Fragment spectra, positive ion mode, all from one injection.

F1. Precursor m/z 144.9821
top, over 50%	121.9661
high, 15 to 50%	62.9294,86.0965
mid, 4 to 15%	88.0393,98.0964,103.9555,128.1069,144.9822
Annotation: Likely inorganic or metal-containing ion. (p = 0.80). Retention 158 s.

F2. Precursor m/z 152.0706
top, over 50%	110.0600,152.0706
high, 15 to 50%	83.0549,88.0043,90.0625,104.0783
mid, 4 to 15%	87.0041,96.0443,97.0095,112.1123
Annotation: C8H10NO2+; most likely C8H9NO2 as [M+H]+. No structure assigned. Retention 158 s.

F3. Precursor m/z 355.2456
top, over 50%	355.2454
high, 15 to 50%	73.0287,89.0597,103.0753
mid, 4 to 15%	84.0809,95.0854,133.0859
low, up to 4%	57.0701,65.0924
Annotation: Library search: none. No formula scored well. Fragments with one fitting formula: 133.0859 C6H13O3+, 103.0753 C5H11O2+, 95.0854 C7H11+, 89.0597 C4H9O2+, 84.0809 C5H10N+, 73.0287 C3H5O2+, 57.0701 C4H9+. Retention 157 s.

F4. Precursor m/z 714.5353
top, over 50%	283.2628 [C18H35O2+]
mid, 4 to 15%	59.0496 [C3H7O+],89.0597 [C4H9O2+],133.0860 [C6H13O3+],284.2659
Annotation: [M+NH4]+ of C36H72O12; a weak lead is CCCCCCCCCCCCCCCC(=O)OCCOCCOCCOCCOCCOCCOCCOCCOCCOCCO or something close to it. Likely class: Fatty Acyls. (p = 0.63). Retention 167 s.
Candidates for C36H72O12 [M+NH4]+, with the chance of each: CCCCCCCCCCCCCCCC(=O)OCCOCCOCCOCCOCCOCCOCCOCCOCCOCCO: 0.63; something else: 0.37

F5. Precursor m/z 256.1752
top, over 50%	89.0597 [C4H9O2+],133.0859 [C6H13O3+],239.1488 [C10H23O6+ (loss of NH3)]
mid, 4 to 15%	151.0967 [C6H15O4+],177.1116 [C8H17O4+ (loss of C2H9NO2)]
Annotation: Likely pentaethylene glycol, OCCOCCOCCOCCOCCO or a close isomer (C10H22O6, [M+NH4]+). Likely class: Organooxygen compounds. (p = 0.75). Retention 157 s.
Candidates for C10H22O6 [M+NH4]+, with the chance of each: pentaethylene glycol, OCCOCCOCCOCCOCCO: 0.46; something else: 0.54

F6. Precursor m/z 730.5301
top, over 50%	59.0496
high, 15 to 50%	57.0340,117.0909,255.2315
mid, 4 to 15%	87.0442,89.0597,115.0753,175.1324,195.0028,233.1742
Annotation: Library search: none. No formula scored well. Fragments with one fitting formula: 117.0909 C6H13O2+, 115.0753 C6H11O2+, 89.0597 C4H9O2+, 87.0442 C4H7O2+, 59.0496 C3H7O+. Retention 162 s.

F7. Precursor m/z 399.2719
top, over 50%	399.2719 [C20H40NaO6+ precursor]
mid, 4 to 15%	57.0703 [C4H9+],73.0288 [C3H5O2+],89.0598 [C4H9O2+],199.0728,296.2955,382.4043
low, up to 4%	60.0449,133.0858 [C6H13O3+],143.0098
Annotation: C20H40NaO6+; most likely C20H40O6 as [M+Na]+. No structure assigned. This ion alone may not settle the call. (p = 0.72). Retention 156 s.

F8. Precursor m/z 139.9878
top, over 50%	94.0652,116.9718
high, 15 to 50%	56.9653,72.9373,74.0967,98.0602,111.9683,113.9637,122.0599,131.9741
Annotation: Likely inorganic or metal-containing ion. This scan alone may not settle the call. (p = 0.78). Retention 148 s.

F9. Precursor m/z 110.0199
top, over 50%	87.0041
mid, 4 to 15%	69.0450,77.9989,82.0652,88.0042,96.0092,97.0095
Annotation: Probably not a sample metabolite as such: magnesium adduct ion, MgC2H4N3O+. This scan alone may not settle the call. (p = 0.89). Retention 162 s.

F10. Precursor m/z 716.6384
top, over 50%	283.2625 [C18H35O2+],311.2936 [C20H39O2+]
mid, 4 to 15%	59.0496 [C3H7O+],284.2669,312.2971
Annotation: [M+NH4]+ of C42H82O7; a weak lead is CCCCCCCCCCCCCCCCCC(=O)OCCOCCOCCOCCOC(=O)CCCCCCCCCCCCCCC or something close to it. Likely class: Glycerolipids. (p = 0.52). Retention 170 s.
Candidates for C42H82O7 [M+NH4]+, with the chance of each: CCCCCCCCCCCCCCCCCC(=O)OCCOCCOCCOCCOC(=O)CCCCCCCCCCCCCCC: 0.46; something else: 0.54

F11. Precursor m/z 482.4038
top, over 50%	89.0597,227.2006 [C14H27O2+]
high, 15 to 50%	57.0703 [C4H9+],71.0858 [C5H11+],133.0857,283.1747 [C12H27O7+]
mid, 4 to 15%	85.1014 [C6H13+],177.1124,228.2044,465.3760
Annotation: C25H56NO7+; most likely C25H52O7 as [M+NH4]+. No structure assigned. This scan alone may not settle the call. (p = 0.78). Retention 161 s.
Candidates for C25H52O7 [M+NH4]+, with the chance of each: CCCCCCCCCCCCCOCCOCCOCCOCCOCCOCCO: 0.25; CC(C)CCCCCCCCCCOCCOCCOCCOCCOCCOCCO: 0.08; something else: 0.67

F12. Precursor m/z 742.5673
top, over 50%	311.2937 [C20H39O2+]
high, 15 to 50%	89.0597 [C4H9O2+]
mid, 4 to 15%	59.0496 [C3H7O+],133.0862 [C6H13O3+],309.2779 [C20H37O2+],312.2963
Annotation: [M+NH4]+ of C38H76O12; a weak lead is CCCCCCCCCCCCCCCCCC(=O)OCCOCCOCCOCCOCCOCCOCCOCCOCCOCCO or something close to it. Likely class: Fatty Acyls. (p = 0.53). Retention 173 s.
Candidates for C38H76O12 [M+NH4]+, with the chance of each: CCCCCCCCCCCCCCCCCC(=O)OCCOCCOCCOCCOCCOCCOCCOCCOCCOCCO: 0.53; something else: 0.47

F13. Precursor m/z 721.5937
top, over 50%	59.0495 [C3H7O+],721.5948 [C42H82NaO7+ precursor]
mid, 4 to 15%	57.0339 [C3H5O+],87.0442 [C4H7O2+],115.0759 [C6H11O2+],117.0902 [C6H13O2+],301.0345
low, up to 4%	81.0311 [C3H6NaO+],96.9942,175.1331 [C9H19O3+]
Annotation: Likely CCCCCCCCCCCCCCCCCC(=O)OCCOCCOCCOCCOC(=O)CCCCCCCCCCCCCCC or a close isomer (C42H82O7, [M+Na]+). This ion alone may not settle the call. (p = 0.73). Retention 166 s.

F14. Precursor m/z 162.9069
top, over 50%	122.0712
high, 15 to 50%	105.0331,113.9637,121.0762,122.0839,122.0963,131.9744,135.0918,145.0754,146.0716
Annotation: Likely inorganic or metal-containing ion. This scan alone may not settle the call. (p = 0.78). Retention 157 s.

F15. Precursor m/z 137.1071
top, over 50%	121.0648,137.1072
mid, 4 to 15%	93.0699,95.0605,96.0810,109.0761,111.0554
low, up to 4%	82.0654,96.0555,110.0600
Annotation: C8H13N2+; most likely C8H12N2 as [M+H]+. No structure assigned. Retention 160 s.

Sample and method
Acquired on: Q Exactive
Study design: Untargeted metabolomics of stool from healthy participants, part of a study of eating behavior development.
Run type: blank
Method: C18 RP-UHPLC, Q Exactive, positive mode
Title: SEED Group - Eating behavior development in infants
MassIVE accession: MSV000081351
